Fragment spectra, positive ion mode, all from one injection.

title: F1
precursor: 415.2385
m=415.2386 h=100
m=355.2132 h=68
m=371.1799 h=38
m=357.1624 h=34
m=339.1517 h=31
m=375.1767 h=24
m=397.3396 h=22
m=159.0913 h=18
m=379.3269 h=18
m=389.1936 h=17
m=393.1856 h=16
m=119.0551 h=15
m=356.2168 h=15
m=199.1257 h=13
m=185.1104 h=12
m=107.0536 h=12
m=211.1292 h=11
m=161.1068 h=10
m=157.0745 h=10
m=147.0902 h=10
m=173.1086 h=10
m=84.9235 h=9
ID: By mass alone: 161.1068 C10H13N2+. Retention 6.2 min.

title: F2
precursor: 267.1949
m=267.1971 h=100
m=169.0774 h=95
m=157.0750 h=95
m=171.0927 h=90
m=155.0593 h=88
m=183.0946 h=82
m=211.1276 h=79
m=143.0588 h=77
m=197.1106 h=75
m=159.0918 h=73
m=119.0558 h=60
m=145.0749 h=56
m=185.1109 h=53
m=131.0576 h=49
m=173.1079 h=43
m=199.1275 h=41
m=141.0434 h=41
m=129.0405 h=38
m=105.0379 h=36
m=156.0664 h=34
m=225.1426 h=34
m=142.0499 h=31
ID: Unassigned. Retention 6.4 min.

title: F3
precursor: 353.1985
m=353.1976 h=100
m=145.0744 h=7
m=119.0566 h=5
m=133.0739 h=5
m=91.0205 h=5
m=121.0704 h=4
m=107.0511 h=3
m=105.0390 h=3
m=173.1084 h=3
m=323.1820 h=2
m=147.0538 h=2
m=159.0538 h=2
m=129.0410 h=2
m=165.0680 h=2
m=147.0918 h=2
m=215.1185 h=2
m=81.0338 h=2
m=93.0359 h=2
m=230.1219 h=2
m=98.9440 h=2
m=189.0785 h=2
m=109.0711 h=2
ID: By mass alone: 81.0338 C5H5O+. Retention 6.5 min.

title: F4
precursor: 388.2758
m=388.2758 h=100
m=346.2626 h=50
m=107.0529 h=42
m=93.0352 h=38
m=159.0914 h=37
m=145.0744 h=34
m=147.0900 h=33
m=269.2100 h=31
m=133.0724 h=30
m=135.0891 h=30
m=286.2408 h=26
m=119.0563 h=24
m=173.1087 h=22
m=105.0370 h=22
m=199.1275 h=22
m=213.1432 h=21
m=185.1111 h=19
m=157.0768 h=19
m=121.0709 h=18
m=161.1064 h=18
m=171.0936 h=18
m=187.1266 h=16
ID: Not annotated. Retention 6.6 min.

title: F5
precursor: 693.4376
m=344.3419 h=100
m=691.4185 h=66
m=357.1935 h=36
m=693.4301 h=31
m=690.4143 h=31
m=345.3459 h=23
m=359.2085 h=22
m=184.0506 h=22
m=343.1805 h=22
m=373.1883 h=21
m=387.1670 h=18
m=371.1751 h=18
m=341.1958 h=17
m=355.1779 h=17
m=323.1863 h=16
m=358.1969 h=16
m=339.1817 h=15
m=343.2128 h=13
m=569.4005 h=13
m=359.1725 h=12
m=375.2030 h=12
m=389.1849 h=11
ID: Best ion formula, uncertain: C42H61O8+. This scan alone may not settle the call. Retention 6.7 min.

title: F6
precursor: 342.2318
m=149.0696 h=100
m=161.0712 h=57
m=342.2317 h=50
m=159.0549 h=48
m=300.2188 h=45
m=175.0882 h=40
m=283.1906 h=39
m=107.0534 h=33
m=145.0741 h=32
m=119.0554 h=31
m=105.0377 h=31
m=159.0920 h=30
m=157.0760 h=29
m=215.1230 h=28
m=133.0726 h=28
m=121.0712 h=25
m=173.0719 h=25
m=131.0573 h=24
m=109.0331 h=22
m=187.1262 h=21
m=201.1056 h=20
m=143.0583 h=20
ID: No confident match or formula. Retention 6.8 min.

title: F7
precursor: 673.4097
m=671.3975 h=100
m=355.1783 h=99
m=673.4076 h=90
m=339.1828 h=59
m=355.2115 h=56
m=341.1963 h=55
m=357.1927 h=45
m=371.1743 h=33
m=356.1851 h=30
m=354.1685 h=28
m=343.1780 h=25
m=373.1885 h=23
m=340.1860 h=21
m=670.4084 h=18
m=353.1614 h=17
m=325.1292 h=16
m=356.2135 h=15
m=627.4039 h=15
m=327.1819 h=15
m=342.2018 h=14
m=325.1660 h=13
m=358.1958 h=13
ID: Best ion formula, uncertain: C40H58NaO7+. Another ion of the same compound would help confirm this. Retention 7.2 min.

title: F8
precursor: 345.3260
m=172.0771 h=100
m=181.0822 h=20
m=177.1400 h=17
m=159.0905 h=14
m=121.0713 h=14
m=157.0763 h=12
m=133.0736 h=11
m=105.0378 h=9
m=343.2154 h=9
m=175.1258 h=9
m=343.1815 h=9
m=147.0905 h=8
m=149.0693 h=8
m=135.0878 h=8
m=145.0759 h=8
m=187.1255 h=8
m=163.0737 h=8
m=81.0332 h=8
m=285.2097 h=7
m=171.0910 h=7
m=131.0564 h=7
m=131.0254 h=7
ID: By mass alone: 81.0332 C5H5O+. Retention 7.5 min.

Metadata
Source: Sarcophyton glaucum
Instrument: maXis
Run details: material: soft coral crude extract; method: C18 reverse phase, ESI positive, maXis; extract: dichloromethane-methanol (1:1); latitude and longitude as deposited: 7.70 N, 134.56 E; strain: S. glaucum clade D
Dataset: Sarcophyton coral samples from Palau
